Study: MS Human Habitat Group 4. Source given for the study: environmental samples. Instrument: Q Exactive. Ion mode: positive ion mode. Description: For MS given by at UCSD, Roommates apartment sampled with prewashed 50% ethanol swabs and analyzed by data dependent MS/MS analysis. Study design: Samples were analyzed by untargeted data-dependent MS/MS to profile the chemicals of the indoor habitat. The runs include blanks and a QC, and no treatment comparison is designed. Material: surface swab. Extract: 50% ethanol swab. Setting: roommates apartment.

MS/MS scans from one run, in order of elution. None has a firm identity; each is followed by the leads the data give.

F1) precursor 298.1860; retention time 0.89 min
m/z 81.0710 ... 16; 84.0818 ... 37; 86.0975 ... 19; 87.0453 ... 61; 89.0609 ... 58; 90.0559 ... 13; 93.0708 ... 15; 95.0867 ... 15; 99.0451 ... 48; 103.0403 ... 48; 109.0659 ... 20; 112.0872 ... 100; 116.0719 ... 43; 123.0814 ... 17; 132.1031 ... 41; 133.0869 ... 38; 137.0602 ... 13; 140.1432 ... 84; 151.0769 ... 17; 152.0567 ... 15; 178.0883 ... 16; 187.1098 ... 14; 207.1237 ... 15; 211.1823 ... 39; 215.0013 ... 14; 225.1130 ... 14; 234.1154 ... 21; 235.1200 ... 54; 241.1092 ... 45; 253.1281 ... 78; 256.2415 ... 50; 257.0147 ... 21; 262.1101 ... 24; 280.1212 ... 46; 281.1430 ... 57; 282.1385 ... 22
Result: Composition C12H28NO7+; not identified further. This scan alone may not settle the call.

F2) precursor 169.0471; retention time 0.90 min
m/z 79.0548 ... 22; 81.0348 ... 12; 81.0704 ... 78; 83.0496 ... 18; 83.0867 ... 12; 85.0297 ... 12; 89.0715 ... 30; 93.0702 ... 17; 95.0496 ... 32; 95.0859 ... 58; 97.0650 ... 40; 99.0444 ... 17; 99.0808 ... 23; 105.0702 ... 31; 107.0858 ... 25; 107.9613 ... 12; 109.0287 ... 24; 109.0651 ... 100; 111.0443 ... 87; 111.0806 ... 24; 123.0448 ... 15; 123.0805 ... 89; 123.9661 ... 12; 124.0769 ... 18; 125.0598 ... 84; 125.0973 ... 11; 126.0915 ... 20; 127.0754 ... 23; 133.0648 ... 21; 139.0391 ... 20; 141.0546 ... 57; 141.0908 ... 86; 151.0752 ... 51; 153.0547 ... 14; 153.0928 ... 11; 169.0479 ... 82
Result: Ion formula probably C6H10NaO4+. This scan alone may not settle the call. Much of the strong signal is not assigned to this ion.

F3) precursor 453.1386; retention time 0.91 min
m/z 85.0295 ... 5; 97.0297 ... 2; 123.0441 ... 53 = C7H7O2+; 124.0487 ... 4; 127.0400 ... 3; 139.0388 ... 100 = C7H7O3+; 140.0422 ... 10; 140.0697 ... 7; 147.0439 ... 18 = C9H7O2+; 151.0401 ... 3; 163.0395 ... 2; 165.0545 ... 26 = C9H9O3+; 166.0603 ... 2; 169.0510 ... 2; 179.0713 ... 1; 181.0514 ... 2; 207.0678 ... 7; 251.1027 ... 2; 273.0793 ... 3; 291.0528 ... 2; 291.0856 ... 32 = C15H15O6+; 292.0942 ... 6; 369.9688 ... 1; 413.2775 ... 1; 453.1382 ... 2 = precursor
Result: [M+H]+ of C21H24O11; a weak lead is Catechin 7-O-glucopyranoside, OCC1OC(Oc2cc(O)c3c(c2)OC(c2ccc(O)c(O)c2)C(O)C3)C(O)C(O)C1O or something close to it. Estimated probability 0.50.
Candidates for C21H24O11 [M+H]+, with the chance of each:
- Catechin 7-O-glucopyranoside, OCC1OC(Oc2cc(O)c3c(c2)OC(c2ccc(O)c(O)c2)C(O)C3)C(O)C(O)C1O: 0.50
- Catechin-5-O-glucoside, OCC1OC(Oc2cc(O)cc3c2CC(O)C(c2ccc(O)c(O)c2)O3)C(O)C(O)C1O: 0.17
- Catechin 4'-O-glucopyranoside, OCC1OC(Oc2ccc(C3Oc4cc(O)cc(O)c4CC3O)cc2O)C(O)C(O)C1O: 0.07
- Catechin 3'-glucoside, OCC1OC(Oc2cc(C3Oc4cc(O)cc(O)c4CC3O)ccc2O)C(O)C(O)C1O: 0.05
- other: 0.21

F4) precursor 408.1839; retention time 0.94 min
m/z 85.0295 ... 2; 86.9797 ... 1; 89.0837 ... 1; 94.8616 ... 1; 113.0907 ... 1; 120.0824 ... 2; 123.0451 ... 2; 139.0413 ... 2; 140.0682 ... 9; 145.0512 ... 1; 151.0405 ... 2; 167.0701 ... 100 = C9H11O3+; 168.0739 ... 12; 181.0887 ... 2; 188.0715 ... 3; 193.0884 ... 5; 203.0247 ... 1; 211.0962 ... 17 = C11H15O4+; 212.1012 ... 1; 229.1064 ... 12 = C11H17O5+; 303.0910 ... 8
Result: [M+NH4]+ of C17H26O10; a weak lead is COc1cc(CC(O)CO)cc(OC)c1OC1OC(CO)C(O)C(O)C1O or something close to it. Estimated probability 0.52.
Candidates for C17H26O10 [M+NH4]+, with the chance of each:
- COc1cc(CC(O)CO)cc(OC)c1OC1OC(CO)C(O)C(O)C1O: 0.52
- Todatriol glucoside, COc1cc(CC(O)COC2OC(CO)C(O)C(O)C2O)cc(O)c1OC: 0.10
- COc1cc(CC(O)COC2OC(CO)C(O)C(O)C2O)cc(OC)c1O: 0.06
- other: 0.32

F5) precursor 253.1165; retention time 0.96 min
m/z 83.0499 ... 1 = C5H7O+; 87.0449 ... 5 = C4H7O2+; 89.0603 ... 7 = C4H9O2+; 95.0496 ... 3 = C6H7O+; 95.0861 ... 1 = C7H11+; 97.0657 ... 3 = C6H9O+; 103.0392 ... 10 = C4H7O3+; 105.0709 ... 1; 107.0863 ... 2 = C8H11+; 109.0652 ... 2 = C7H9O+; 111.0812 ... 3 = C7H11O+; 120.0809 ... 27 = C8H10N+; 121.0398 ... 18 = C6H5N2O+; 121.0856 ... 4; 123.0449 ... 3; 123.0814 ... 2 = C8H11O+; 125.0601 ... 1 = C7H9O2+; 131.0708 ... 2 = C6H11O3+; 132.0813 ... 2 = C9H10N+; 133.0860 ... 5 = C6H13O3+; 139.0509 ... 4 = C6H7N2O2+; 166.0860 ... 30 = C9H12NO2+ (C3H5NO2 lost); 167.0904 ... 4; 183.0134 ... 1; 193.0854 ... 2 = C11H13O3+ (CH4N2O lost); 207.1129 ... 5 = C11H15N2O2+ (CH2O2 lost); 209.1187 ... 2; 209.1395 ... 5; 210.1143 ... 3; 211.0094 ... 4; 213.9235 ... 6; 223.0952 ... 2; 225.0055 ... 2; 235.1077 ... 35 = C12H15N2O3+ (H2O lost); 236.1119 ... 4; 253.1177 ... 100 = precursor
Result: Likely formula C12H16N2O4 ([M+H]+, ion C12H17N2O4+). Estimated probability 0.72.

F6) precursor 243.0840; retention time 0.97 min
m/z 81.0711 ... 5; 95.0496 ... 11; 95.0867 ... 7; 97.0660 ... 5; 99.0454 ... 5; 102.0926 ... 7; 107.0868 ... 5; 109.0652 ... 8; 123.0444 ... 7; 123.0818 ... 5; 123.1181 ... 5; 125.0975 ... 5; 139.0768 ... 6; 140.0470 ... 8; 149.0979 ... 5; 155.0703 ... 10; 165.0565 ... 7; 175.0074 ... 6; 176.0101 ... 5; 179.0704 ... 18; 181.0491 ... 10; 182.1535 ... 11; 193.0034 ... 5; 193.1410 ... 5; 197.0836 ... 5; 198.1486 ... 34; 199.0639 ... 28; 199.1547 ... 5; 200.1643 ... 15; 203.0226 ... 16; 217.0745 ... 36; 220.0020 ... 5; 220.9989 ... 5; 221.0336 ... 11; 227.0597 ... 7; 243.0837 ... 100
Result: Not annotated.

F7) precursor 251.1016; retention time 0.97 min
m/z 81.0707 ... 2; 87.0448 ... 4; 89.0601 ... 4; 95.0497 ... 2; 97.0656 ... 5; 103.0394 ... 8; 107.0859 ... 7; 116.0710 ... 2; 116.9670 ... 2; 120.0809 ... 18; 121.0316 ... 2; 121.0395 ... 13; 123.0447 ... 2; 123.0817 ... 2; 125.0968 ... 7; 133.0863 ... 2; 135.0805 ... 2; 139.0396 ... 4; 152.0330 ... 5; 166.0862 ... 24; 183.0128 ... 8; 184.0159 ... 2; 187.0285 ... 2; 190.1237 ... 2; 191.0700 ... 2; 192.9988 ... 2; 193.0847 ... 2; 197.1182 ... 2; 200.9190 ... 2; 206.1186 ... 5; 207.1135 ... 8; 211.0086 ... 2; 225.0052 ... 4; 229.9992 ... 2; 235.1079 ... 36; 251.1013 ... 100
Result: Low-mass fragments fit 139.0396 C7H7O3+, 135.0805 C9H11O+, 133.0863 C6H13O3+, 120.0809 C8H10N+, 116.0710 C5H10NO2+, 107.0859 C8H11+, 103.0394 C4H7O3+, 89.0601 C4H9O2+. Often a marker: 120.0809 (phenylalanine immonium); isomers are possible. Candidate ion formulas, none certain: C12H15N2O4+ (score 0.25, explains 59%).

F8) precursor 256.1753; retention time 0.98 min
m/z 81.0706 ... 6 = C6H9+; 84.0820 ... 4; 87.0452 ... 3; 89.0602 ... 100 = C4H9O2+; 90.0644 ... 5; 93.0712 ... 3; 95.0502 ... 3; 95.0867 ... 3; 97.0659 ... 4; 99.0445 ... 5 = C5H7O2+; 101.0608 ... 2; 107.0714 ... 2; 109.0664 ... 4; 111.0453 ... 2; 111.0807 ... 7 = C7H11O+; 121.0658 ... 3; 123.0819 ... 3; 123.1169 ... 14 = C9H15+; 133.0858 ... 71 = C6H13O3+; 134.0894 ... 6; 138.0378 ... 2; 140.0680 ... 45; 140.1438 ... 3; 151.0983 ... 4; 154.0331 ... 2; 177.1120 ... 11 = C8H17O4+ (C2H9NO2 lost); 179.0717 ... 2; 195.1251 ... 5; 212.1639 ... 8; 239.0923 ... 3; 239.1134 ... 3; 239.1266 ... 6; 239.1484 ... 82 = C10H23O6+ (NH3 lost); 240.0568 ... 5; 240.1302 ... 2; 240.1570 ... 11
Result: [M+NH4]+ of C10H22O6, probably pentaethylene glycol, OCCOCCOCCOCCOCCO. Estimated probability 0.81.
Candidates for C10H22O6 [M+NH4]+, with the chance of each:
- pentaethylene glycol, OCCOCCOCCOCCOCCO: 0.81
- other: 0.19

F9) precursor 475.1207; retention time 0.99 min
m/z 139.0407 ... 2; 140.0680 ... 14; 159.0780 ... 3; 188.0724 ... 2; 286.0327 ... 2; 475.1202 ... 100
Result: Composition C21H24NaO11+; not identified further. Another ion of the same compound would help confirm this.

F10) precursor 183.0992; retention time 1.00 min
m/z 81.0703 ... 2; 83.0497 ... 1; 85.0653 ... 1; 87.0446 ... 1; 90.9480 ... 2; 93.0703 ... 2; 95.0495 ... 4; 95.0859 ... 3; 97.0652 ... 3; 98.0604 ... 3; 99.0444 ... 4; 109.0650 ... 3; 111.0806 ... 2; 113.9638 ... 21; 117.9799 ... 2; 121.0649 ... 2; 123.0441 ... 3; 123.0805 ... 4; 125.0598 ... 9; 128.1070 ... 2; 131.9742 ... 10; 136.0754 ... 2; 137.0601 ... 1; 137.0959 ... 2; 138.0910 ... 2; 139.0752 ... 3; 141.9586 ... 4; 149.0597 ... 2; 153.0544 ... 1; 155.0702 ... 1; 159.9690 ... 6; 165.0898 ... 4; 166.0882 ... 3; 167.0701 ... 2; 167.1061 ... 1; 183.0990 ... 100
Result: Losses from the precursor: H2O to 165.0898. Low-mass fragments fit 138.0910 C8H12NO+, 137.0601 C8H9O2+, 136.0754 C8H10NO+, 125.0598 C7H9O2+, 123.0441 C7H7O2+, 111.0806 C7H11O+, 109.0650 C7H9O+, 87.0446 C4H7O2+, 85.0653 C5H9O+.

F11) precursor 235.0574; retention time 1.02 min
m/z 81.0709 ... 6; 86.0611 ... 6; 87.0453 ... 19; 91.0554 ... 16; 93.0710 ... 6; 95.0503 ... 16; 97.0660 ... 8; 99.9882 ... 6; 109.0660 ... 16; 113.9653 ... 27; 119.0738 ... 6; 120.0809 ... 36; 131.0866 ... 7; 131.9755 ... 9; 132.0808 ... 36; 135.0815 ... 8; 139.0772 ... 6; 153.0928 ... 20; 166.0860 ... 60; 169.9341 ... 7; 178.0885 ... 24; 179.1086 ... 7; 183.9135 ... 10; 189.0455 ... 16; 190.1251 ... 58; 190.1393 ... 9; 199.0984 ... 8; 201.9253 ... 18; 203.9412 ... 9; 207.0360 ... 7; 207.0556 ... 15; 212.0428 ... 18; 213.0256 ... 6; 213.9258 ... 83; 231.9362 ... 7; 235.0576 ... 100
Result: No confident match or formula.

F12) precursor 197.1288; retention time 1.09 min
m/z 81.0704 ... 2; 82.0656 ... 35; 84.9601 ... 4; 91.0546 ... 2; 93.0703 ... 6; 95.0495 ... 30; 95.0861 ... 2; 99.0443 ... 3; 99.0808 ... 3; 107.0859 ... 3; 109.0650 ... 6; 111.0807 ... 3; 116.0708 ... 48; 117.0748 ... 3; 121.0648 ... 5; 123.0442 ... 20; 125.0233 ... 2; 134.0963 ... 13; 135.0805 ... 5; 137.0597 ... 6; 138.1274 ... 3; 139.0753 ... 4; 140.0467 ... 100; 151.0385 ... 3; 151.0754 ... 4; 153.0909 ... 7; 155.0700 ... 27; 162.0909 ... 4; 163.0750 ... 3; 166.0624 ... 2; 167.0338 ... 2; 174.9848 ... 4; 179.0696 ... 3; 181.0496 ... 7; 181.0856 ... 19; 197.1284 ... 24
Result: Ion formula probably C10H17N2O2+.

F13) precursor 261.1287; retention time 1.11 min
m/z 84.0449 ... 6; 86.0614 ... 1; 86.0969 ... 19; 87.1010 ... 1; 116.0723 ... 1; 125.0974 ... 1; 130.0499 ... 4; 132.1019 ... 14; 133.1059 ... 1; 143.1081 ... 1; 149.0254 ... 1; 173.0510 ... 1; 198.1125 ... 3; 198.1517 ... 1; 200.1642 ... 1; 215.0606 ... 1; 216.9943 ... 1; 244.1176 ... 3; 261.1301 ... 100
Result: Low-mass fragments fit 130.0499 C5H8NO3+, 86.0969 C5H12N+, 84.0449 C4H6NO+. Often a marker: 86.0969 (leucine or isoleucine immonium), 84.0449 (glutamate or glutamine fragment); isomers are possible.

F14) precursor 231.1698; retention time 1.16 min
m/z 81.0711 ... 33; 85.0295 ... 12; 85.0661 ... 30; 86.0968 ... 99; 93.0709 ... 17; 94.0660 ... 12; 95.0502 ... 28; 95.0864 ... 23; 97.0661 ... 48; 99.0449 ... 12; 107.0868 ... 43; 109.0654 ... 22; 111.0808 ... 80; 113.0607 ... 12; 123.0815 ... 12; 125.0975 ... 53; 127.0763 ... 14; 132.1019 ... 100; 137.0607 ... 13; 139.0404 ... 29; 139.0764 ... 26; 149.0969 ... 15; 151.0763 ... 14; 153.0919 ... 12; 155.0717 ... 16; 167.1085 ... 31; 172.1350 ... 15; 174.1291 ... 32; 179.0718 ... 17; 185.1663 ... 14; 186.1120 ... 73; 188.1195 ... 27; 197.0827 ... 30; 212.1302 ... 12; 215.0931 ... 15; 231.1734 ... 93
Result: Ion formula probably C11H23N2O3+. This scan alone may not settle the call.

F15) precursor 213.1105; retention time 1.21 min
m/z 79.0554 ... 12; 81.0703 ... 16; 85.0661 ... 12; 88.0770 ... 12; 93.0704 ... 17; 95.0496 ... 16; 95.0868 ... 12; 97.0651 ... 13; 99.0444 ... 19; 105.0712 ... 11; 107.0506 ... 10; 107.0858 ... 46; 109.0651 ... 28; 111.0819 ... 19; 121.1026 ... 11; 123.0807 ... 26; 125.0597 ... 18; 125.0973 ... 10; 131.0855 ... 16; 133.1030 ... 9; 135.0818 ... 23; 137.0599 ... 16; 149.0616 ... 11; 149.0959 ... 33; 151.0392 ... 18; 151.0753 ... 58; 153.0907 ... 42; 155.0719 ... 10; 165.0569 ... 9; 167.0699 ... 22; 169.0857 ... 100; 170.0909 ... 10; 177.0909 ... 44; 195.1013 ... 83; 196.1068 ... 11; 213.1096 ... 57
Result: Losses from the precursor: H2O to 195.1013, 2 H2O to 177.0909, C2H4O2 to 153.0907, CH2O2 + H2O to 149.0959. Low-mass fragments fit 149.0959 C10H13O+, 137.0599 C8H9O2+, 125.0597 C7H9O2+, 123.0807 C8H11O+, 109.0651 C7H9O+, 107.0858 C8H11+.
